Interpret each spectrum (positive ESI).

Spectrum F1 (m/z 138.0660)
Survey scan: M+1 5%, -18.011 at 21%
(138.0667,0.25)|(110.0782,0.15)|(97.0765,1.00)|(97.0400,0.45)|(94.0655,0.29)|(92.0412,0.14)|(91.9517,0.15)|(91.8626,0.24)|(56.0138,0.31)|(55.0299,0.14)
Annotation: Tentative composition C6H8N3O+. tR 4.0 min. CE 35.

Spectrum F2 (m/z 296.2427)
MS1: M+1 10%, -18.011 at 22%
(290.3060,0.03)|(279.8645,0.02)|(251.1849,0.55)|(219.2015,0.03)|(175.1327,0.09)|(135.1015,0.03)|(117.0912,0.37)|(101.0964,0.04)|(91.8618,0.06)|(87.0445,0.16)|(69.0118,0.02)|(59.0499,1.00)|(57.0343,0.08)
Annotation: Tentative composition C14H34NO5+. tR 4.0 min. CE 35.
Structure candidates for C14H30O5 [M+NH4]+, most likely first: 0.27 CCOCC(C)OCC(C)OCC(C)OCC(C)O; 0.08 2-[2-[2-(2-ethoxypropoxy)propoxy]propoxy]propan-1-ol, CCOC(C)COC(C)COC(C)COC(C)CO; 0.03 CCOCCCOCCCOCCCOCCCO (in silico); 0.62 none of these
Peak assignments: 57.0343: C3H5O+; 59.0499: C3H7O+; 87.0445: C4H7O2+; 101.0964: C6H13O+; 117.0912: C6H13O2+; 251.1849: C12H27O5+ (C2H7N lost)

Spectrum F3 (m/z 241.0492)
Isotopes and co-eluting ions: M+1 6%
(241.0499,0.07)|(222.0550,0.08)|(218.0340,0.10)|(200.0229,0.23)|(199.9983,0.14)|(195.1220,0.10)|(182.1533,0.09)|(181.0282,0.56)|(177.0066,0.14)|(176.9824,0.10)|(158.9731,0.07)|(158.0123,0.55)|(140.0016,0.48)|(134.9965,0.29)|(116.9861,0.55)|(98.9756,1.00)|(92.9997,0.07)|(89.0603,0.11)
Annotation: Likely calcium adduct ion: CaC8H13N2O4+. A better scan would help confirm this. tR 4.1 min. CE 35.

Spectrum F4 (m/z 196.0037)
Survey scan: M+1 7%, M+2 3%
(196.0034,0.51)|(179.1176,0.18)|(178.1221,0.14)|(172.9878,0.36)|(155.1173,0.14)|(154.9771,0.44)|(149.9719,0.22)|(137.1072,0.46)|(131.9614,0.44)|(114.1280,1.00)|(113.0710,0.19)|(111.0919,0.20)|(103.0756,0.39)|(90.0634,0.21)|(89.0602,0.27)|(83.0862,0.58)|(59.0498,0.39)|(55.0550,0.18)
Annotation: Reads as inorganic or metal-containing ion. A better scan would help confirm this. tR 4.1 min. CE 35.

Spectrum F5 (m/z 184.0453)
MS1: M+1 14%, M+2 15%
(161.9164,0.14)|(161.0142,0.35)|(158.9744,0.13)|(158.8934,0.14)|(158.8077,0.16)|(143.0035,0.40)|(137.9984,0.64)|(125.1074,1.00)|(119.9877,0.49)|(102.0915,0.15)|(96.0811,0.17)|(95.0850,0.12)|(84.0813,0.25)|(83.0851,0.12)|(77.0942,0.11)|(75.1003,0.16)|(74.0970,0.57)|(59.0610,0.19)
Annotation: Unassigned. tR 4.1 min. CE 35.

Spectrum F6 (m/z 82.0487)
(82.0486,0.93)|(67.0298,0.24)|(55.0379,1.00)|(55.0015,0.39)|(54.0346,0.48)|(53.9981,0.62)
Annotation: Precursor loses HCN to 55.0379. The spectrum may be mixed. tR 4.1 min. CE 35.

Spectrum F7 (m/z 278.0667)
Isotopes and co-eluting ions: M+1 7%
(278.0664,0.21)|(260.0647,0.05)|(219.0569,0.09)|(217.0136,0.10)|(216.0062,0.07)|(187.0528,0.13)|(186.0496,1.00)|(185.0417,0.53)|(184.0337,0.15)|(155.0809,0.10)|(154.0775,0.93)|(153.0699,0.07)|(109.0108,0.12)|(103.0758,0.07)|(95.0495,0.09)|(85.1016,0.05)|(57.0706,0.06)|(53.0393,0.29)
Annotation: By mass alone: 57.0706 C4H9+, 53.0393 C4H5+. tR 4.1 min. CE 35.

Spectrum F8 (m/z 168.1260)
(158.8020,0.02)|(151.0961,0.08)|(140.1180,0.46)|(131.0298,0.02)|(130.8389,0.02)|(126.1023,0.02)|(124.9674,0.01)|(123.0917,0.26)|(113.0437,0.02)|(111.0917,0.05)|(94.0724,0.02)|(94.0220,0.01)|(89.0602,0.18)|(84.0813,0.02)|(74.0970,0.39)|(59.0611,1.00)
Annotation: By mass alone: 140.1180 C7H14N3+, 123.0917 C7H11N2+, 74.0970 C4H12N+, 59.0611 C2H7N2+. The spectrum may be mixed. tR 4.1 min. CE 35.

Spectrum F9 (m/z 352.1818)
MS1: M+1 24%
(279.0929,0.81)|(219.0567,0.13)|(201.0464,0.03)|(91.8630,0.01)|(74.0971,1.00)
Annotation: Ranked ion formulas (unconfirmed): C23H27ClN+ (81% of fragment height). By mass alone: 74.0971 C4H12N+. tR 4.1 min. CE 35.

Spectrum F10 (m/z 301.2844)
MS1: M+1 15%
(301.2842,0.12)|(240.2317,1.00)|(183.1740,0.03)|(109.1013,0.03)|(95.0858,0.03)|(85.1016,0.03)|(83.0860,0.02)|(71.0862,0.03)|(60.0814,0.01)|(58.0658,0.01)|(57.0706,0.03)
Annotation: Likely lauramidopropyl dimethylamine oxide, CCCCCCCCCCCC(=O)NCCC[N+](C)(C)[O-] or a close isomer (C17H36N2O2, [M+H]+). Likely class: Fatty Acyls. tR 4.1 min. CE 35.
Structure candidates for C17H36N2O2 [M+H]+, most likely first: 0.77 lauramidopropyl dimethylamine oxide, CCCCCCCCCCCC(=O)NCCC[N+](C)(C)[O-]; 0.23 none of these
Peak assignments: 240.2317: C15H30NO+ (C2H7NO lost); 301.2842: C17H37N2O2+ (precursor)

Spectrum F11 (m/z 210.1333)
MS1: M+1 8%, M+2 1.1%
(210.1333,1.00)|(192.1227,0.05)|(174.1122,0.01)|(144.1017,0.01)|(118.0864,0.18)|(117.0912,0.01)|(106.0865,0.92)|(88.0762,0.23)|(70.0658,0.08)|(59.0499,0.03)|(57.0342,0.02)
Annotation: [M+H]+ of C8H19NO5, probably bis-tris, OCCN(CCO)C(CO)(CO)CO. Likely class: Organonitrogen compounds. tR 4.1 min. CE 35.
Structure candidates for C8H19NO5 [M+H]+, most likely first: 0.87 bis-tris, OCCN(CCO)C(CO)(CO)CO; 0.13 none of these
Peak assignments: 70.0658: C4H8N+; 88.0762: C4H10NO+; 106.0865: C4H12NO2+ (piece *N(CCO)CCO); 118.0864: C5H12NO2+ (C3H8O3 lost); 192.1227: C8H18NO4+ (H2O lost); 210.1333: C8H20NO5+ (precursor)

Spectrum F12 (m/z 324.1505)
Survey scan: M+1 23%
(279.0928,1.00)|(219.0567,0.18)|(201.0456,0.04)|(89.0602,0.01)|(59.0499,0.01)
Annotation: Tentative composition C20H23NOP+. tR 4.2 min. CE 35.
Peak assignments: 201.0456: C12H10OP+; 279.0928: C18H16OP+ (C2H7N lost)

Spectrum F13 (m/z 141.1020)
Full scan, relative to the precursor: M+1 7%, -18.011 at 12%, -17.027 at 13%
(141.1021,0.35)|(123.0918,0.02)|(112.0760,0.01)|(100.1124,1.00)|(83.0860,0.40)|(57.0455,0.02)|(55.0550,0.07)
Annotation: Tentative composition C7H13N2O+. Some main peaks are unassigned, so the spectrum may be mixed. tR 4.2 min. CE 35.

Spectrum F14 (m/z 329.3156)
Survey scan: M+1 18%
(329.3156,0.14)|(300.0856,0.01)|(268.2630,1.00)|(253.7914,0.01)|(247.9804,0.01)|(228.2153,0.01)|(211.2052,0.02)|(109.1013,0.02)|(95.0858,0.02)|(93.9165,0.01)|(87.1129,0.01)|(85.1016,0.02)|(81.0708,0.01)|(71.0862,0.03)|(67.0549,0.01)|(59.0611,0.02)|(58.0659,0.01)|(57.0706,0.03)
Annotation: Likely N,N-dimethyl-3-(tetradecanoylamino)propan-1-amine oxide, CCCCCCCCCCCCCC(=O)NCCC[N+](C)(C)[O-] or a close isomer (C19H40N2O2, [M+H]+). tR 4.2 min. CE 35.
Structure candidates for C19H40N2O2 [M+H]+, most likely first: 0.70 N,N-dimethyl-3-(tetradecanoylamino)propan-1-amine oxide, CCCCCCCCCCCCCC(=O)NCCC[N+](C)(C)[O-]; 0.30 none of these
Peak assignments: 268.2630: C17H34NO+ (C2H7NO lost); 329.3156: C19H41N2O2+ (precursor)

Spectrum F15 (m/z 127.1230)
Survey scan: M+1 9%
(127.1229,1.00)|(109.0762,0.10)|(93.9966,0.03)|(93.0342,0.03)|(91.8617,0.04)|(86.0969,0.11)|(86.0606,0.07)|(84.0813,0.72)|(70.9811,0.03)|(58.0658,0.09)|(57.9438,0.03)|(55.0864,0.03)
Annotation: Composition C7H15N2+; not identified further. A better scan would help confirm this. tR 4.2 min. CE 35.
Peak assignments: 58.0658: C3H8N+ (C4H7N lost); 84.0813: C5H10N+ (C2H5N lost); 86.0969: C5H12N+ (C2H3N lost); 127.1229: C7H15N2+ (precursor)

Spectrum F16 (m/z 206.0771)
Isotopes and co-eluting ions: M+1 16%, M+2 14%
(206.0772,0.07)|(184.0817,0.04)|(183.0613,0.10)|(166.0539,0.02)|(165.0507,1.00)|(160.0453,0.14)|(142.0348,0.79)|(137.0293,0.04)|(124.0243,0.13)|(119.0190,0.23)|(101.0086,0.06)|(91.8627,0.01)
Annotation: Likely magnesium adduct ion: MgC8H12N3O2+. tR 4.2 min. CE 35.

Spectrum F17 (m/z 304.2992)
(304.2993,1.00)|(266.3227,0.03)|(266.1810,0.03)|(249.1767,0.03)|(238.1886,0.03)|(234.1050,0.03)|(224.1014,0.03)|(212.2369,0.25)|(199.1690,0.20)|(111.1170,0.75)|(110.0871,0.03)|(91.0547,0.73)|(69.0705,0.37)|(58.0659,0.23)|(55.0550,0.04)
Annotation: Likely Benzododecinium, CCCCCCCCCCCC[N+](C)(C)Cc1ccccc1 or a close isomer (C21H38N, [M]+). Likely class: Benzene and substituted derivatives. A better scan would help confirm this. The spectrum may be mixed. tR 4.2 min. CE 35.
Structure candidates for C21H38N [M]+, most likely first: 0.86 Benzododecinium, CCCCCCCCCCCC[N+](C)(C)Cc1ccccc1; 0.14 none of these
Peak assignments: 55.0550: C4H7+; 58.0659: C3H8N+; 69.0705: C5H9+; 91.0547: C7H7+; 111.1170: C8H15+; 212.2369: C14H30N+ (C7H8 lost); 304.2993: C21H38N+ (precursor)

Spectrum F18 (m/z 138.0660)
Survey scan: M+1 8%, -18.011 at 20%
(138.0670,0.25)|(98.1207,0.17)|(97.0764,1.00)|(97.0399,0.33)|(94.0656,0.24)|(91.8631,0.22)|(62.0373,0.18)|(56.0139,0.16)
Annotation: Tentative composition C6H8N3O+. tR 4.2 min. CE 35.

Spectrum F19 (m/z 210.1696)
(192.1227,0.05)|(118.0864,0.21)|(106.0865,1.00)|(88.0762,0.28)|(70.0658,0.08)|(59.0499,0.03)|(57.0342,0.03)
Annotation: Tentative composition C9H24NO4+. The spectrum may be mixed. tR 4.2 min. CE 35.

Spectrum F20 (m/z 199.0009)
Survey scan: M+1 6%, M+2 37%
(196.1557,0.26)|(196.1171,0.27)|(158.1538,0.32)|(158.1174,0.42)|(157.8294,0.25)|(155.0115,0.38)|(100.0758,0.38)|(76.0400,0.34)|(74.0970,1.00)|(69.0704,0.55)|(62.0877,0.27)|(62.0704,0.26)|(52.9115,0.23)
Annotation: Precursor loses CO2 to 155.0115. By mass alone: 76.0400 C2H6NO2+. tR 4.2 min. CE 35.

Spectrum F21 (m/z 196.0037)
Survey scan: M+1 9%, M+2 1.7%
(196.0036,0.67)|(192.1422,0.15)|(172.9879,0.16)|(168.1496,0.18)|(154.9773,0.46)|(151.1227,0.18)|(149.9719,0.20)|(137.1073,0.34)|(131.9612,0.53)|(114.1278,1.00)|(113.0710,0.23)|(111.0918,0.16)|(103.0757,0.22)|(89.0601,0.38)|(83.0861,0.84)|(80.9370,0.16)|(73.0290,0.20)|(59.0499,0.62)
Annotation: Reads as inorganic or metal-containing ion. A better scan would help confirm this. tR 4.2 min. CE 35.

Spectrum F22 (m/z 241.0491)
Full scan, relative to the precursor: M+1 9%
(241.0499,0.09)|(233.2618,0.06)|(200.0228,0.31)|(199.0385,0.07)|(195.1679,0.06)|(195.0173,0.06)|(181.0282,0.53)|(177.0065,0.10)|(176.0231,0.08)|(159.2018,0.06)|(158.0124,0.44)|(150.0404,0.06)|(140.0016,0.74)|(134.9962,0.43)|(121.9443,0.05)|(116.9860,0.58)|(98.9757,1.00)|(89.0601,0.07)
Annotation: Likely calcium adduct ion: CaC8H13N2O4+. tR 4.2 min. CE 35.

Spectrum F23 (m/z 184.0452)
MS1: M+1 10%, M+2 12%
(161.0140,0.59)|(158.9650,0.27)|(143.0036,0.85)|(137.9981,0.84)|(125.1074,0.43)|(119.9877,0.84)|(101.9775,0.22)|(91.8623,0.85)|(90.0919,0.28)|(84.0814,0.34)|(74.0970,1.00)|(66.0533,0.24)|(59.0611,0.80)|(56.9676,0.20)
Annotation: Unknown. tR 4.3 min. CE 35.

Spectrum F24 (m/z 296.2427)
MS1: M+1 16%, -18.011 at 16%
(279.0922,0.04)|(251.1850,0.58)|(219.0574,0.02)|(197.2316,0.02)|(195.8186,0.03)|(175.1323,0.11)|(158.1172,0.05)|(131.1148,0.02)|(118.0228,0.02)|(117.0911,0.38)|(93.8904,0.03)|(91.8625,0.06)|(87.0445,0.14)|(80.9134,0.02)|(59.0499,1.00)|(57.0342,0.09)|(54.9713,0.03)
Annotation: Tentative composition C14H34NO5+. tR 4.3 min. CE 35.
Structure candidates for C14H30O5 [M+NH4]+, most likely first: 0.27 CCOCC(C)OCC(C)OCC(C)OCC(C)O; 0.08 2-[2-[2-(2-ethoxypropoxy)propoxy]propoxy]propan-1-ol, CCOC(C)COC(C)COC(C)COC(C)CO; 0.03 CCOCCCOCCCOCCCOCCCO (in silico); 0.62 none of these
Peak assignments: 57.0342: C3H5O+; 59.0499: C3H7O+; 87.0445: C4H7O2+; 117.0911: C6H13O2+; 158.1172: C8H16NO2+; 251.1850: C12H27O5+ (C2H7N lost)

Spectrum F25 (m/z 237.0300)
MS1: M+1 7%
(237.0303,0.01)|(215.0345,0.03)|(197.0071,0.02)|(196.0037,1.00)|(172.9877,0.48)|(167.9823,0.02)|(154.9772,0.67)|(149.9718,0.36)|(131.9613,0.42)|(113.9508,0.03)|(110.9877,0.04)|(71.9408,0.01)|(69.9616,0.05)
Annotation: Reads as inorganic or metal-containing ion. tR 4.3 min. CE 35.

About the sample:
Mass spectrometer: Thermo Q Exactive Orbitrap
This injection: run type: blank
Study: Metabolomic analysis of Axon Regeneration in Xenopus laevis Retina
